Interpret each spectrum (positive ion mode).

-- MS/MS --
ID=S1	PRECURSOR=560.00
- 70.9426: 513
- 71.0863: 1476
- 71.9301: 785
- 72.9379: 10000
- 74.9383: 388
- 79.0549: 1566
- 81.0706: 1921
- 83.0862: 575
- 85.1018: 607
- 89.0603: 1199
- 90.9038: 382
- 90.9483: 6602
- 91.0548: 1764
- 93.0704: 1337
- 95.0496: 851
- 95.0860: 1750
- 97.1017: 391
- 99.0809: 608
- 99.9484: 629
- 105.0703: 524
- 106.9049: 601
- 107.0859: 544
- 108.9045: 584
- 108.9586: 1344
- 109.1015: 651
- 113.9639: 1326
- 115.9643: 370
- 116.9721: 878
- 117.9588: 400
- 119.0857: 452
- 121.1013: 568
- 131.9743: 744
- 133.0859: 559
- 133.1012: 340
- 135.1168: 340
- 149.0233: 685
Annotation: Small ions: 95.0860 C7H11+, 95.0496 C6H7O+, 93.0704 C7H9+, 91.0548 C7H7+, 89.0603 C4H9O2+, 81.0706 C6H9+, 79.0549 C6H7+, 71.0863 C5H11+. Commonly read as 91.0548 (benzyl or tropylium), though other structures fit. RT = 1957 s

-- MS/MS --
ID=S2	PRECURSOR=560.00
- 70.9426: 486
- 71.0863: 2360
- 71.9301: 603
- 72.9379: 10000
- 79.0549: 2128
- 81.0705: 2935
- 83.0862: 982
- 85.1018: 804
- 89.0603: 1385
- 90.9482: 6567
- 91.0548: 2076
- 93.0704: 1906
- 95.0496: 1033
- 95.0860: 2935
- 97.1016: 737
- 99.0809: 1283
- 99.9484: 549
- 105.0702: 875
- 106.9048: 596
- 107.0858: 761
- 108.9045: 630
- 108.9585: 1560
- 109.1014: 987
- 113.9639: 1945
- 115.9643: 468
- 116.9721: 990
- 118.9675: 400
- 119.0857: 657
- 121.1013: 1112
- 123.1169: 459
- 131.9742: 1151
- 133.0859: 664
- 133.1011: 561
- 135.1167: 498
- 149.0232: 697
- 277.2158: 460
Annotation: Reads as inorganic or metal-containing ion. A better scan would help confirm this. (p = 0.78). RT = 1958 s

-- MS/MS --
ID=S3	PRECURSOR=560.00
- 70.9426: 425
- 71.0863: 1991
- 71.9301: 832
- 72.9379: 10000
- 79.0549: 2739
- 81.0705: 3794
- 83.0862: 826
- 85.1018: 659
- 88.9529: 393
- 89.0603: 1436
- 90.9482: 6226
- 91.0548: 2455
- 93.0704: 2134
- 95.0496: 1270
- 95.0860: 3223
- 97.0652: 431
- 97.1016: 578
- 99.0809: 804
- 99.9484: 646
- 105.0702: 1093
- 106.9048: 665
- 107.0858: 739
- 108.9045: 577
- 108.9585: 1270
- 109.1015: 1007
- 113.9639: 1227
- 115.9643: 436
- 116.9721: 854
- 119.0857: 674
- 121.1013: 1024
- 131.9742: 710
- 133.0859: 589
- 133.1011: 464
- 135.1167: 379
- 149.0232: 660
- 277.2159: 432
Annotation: Reads as inorganic or metal-containing ion. A better scan would help confirm this. (p = 0.78). RT = 1959 s

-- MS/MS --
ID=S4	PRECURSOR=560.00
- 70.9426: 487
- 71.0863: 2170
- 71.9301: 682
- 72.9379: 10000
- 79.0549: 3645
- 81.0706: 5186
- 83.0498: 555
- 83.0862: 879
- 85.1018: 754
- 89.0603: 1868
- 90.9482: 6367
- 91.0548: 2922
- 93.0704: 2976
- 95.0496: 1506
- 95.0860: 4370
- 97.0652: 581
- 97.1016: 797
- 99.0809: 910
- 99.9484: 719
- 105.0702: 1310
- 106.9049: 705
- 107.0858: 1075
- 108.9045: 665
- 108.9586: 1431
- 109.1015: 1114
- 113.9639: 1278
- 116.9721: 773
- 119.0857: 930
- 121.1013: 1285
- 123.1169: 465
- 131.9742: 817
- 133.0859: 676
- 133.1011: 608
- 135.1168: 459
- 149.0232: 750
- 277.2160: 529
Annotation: Reads as inorganic or metal-containing ion. A better scan would help confirm this. (p = 0.78). RT = 1960 s

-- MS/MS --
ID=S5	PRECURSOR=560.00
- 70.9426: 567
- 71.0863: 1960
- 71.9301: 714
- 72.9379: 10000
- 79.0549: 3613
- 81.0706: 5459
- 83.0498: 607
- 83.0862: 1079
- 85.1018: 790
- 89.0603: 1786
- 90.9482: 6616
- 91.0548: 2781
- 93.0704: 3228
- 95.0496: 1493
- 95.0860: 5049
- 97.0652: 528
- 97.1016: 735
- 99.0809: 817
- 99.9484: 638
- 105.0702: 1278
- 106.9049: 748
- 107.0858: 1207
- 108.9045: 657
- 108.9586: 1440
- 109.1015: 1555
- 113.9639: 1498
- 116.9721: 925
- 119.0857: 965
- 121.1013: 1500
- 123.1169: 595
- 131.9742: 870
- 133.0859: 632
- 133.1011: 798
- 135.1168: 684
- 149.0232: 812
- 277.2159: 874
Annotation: Reads as inorganic or metal-containing ion. A better scan would help confirm this. (p = 0.78). RT = 1962 s

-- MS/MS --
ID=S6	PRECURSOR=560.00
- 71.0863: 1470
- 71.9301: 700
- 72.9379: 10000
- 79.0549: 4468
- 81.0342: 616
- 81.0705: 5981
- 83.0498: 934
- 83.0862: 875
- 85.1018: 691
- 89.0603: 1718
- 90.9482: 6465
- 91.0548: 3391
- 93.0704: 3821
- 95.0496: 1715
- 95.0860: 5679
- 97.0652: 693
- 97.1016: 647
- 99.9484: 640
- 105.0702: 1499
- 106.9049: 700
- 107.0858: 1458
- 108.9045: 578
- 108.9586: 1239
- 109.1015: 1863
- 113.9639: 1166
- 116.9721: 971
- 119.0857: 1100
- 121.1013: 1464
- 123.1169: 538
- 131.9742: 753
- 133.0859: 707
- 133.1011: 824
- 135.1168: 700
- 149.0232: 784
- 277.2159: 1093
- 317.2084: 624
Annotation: Reads as inorganic or metal-containing ion. A better scan would help confirm this. (p = 0.78). RT = 1963 s

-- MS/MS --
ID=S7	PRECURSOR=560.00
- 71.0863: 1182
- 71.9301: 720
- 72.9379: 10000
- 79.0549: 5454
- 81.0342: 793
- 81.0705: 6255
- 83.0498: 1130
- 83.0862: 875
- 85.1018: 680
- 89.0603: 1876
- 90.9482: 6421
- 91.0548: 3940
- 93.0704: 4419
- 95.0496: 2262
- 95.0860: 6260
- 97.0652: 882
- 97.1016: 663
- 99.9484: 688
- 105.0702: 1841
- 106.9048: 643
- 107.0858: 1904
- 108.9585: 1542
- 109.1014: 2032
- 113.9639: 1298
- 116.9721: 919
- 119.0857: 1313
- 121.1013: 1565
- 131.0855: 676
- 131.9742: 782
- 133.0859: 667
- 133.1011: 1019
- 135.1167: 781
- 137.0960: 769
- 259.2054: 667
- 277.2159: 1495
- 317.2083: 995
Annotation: Reads as inorganic or metal-containing ion. A better scan would help confirm this. (p = 0.78). RT = 1964 s

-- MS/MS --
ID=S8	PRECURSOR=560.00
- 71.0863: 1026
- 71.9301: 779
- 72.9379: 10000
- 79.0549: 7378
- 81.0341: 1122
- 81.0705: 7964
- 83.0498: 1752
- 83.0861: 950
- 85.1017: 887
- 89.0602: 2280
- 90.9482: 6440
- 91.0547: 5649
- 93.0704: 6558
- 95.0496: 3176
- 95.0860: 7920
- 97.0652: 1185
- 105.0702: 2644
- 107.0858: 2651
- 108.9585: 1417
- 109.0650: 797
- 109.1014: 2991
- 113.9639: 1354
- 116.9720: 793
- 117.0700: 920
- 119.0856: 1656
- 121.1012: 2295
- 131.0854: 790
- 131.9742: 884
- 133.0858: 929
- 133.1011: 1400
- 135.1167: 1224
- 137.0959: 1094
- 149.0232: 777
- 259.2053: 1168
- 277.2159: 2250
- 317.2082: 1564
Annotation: Reads as inorganic or metal-containing ion. A better scan would help confirm this. (p = 0.78). RT = 1965 s

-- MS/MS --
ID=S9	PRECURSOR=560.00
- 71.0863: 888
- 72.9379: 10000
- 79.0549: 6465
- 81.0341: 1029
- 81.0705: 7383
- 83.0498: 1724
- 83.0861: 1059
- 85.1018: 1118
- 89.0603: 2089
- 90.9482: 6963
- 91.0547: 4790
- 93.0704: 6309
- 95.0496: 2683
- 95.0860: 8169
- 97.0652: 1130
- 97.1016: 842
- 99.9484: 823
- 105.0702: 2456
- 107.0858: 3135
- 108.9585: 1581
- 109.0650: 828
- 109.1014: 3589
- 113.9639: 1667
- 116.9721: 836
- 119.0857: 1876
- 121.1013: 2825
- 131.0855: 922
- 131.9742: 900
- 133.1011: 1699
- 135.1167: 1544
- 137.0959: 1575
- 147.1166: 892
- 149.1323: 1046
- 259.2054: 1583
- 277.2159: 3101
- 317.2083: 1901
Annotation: Reads as inorganic or metal-containing ion. A better scan would help confirm this. (p = 0.78). RT = 1967 s

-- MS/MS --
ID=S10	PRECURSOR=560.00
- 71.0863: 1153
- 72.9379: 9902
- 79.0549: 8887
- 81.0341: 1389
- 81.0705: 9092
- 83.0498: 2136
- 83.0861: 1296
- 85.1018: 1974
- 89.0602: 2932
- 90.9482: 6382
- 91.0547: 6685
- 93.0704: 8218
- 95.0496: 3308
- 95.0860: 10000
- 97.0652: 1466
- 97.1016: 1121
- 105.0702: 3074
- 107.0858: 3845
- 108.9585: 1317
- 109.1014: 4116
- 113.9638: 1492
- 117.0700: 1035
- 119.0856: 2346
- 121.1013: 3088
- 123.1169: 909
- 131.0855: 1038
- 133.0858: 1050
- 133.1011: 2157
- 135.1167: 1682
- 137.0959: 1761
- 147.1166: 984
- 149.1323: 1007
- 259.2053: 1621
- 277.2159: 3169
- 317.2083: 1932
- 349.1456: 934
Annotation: Reads as inorganic or metal-containing ion. A better scan would help confirm this. (p = 0.78). RT = 1968 s

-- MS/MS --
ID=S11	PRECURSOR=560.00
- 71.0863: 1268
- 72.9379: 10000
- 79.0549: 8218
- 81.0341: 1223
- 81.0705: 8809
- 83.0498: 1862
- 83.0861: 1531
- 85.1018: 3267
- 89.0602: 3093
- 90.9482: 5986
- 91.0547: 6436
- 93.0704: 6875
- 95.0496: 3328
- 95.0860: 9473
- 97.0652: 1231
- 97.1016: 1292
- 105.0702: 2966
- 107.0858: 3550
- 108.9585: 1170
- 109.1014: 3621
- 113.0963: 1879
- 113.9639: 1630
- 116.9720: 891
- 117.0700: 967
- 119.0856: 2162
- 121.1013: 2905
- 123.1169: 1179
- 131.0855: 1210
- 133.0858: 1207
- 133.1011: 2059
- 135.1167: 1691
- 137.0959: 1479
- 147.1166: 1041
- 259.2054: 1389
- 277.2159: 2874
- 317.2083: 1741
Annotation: Reads as inorganic or metal-containing ion. A better scan would help confirm this. (p = 0.78). RT = 1969 s

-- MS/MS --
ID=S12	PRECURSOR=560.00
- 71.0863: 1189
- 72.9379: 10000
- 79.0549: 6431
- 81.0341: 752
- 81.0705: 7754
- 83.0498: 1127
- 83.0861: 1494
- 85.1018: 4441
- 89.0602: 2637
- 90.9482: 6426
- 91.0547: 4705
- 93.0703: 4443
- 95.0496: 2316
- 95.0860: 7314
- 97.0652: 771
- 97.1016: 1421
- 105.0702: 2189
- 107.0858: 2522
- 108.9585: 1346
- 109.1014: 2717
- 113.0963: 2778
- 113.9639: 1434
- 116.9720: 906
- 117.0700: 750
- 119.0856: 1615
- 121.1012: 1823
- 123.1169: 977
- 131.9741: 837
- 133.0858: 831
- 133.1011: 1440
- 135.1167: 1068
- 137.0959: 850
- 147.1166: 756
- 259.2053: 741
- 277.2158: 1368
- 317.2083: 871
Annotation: Reads as inorganic or metal-containing ion. A better scan would help confirm this. (p = 0.78). RT = 1970 s

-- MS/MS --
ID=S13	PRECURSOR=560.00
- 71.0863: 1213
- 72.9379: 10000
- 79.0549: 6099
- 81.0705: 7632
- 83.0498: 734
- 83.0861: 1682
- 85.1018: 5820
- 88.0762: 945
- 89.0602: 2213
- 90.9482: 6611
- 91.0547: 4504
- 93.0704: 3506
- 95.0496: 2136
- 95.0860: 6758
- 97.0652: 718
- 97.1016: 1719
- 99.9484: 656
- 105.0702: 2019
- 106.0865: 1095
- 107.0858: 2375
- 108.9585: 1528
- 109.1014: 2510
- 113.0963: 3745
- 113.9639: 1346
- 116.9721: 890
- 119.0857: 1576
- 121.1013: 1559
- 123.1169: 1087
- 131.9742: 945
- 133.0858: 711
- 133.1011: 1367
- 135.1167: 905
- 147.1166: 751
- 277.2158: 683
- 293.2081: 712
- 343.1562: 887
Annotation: Reads as inorganic or metal-containing ion. A better scan would help confirm this. (p = 0.78). RT = 1972 s

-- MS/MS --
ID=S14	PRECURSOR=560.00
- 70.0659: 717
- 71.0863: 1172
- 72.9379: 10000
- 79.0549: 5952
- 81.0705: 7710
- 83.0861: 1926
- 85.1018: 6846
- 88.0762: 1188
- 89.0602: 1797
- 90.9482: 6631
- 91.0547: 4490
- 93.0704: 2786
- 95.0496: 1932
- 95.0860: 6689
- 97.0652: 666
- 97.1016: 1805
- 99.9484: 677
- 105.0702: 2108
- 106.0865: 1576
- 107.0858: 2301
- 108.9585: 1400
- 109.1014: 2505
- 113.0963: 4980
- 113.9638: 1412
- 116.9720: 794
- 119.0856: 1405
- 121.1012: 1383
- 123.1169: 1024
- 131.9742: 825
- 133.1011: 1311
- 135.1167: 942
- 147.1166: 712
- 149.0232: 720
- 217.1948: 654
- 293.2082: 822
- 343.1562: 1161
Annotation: Reads as inorganic or metal-containing ion. A better scan would help confirm this. (p = 0.78). RT = 1973 s

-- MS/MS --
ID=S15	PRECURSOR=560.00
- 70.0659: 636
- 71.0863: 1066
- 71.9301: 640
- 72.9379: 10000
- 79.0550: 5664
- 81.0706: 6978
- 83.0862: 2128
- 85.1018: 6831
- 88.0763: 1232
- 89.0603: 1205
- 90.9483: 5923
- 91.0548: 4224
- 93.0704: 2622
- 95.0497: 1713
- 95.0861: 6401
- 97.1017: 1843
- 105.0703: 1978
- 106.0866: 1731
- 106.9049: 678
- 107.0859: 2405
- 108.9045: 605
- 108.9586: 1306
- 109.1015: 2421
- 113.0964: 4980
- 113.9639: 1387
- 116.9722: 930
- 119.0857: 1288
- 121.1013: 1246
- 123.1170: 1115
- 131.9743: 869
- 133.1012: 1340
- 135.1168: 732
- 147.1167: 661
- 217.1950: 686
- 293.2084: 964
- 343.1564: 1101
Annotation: Reads as inorganic or metal-containing ion. A better scan would help confirm this. (p = 0.78). RT = 1974 s

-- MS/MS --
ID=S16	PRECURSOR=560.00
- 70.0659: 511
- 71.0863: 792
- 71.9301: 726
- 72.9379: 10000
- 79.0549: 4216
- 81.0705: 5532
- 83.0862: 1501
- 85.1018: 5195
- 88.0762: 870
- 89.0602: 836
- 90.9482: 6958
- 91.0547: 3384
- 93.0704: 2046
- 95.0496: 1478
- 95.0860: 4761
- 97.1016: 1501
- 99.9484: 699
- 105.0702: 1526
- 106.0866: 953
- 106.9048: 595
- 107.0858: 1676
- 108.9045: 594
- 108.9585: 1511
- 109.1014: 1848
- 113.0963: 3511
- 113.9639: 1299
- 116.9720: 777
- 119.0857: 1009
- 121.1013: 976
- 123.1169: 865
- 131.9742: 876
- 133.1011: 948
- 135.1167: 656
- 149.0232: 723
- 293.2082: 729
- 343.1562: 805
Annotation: Reads as inorganic or metal-containing ion. A better scan would help confirm this. (p = 0.78). RT = 1975 s

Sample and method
MS platform: Q Exactive
Study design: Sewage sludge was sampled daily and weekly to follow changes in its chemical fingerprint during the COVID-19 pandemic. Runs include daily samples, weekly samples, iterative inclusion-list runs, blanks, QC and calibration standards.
Sample: material: sewage sludge
Dataset: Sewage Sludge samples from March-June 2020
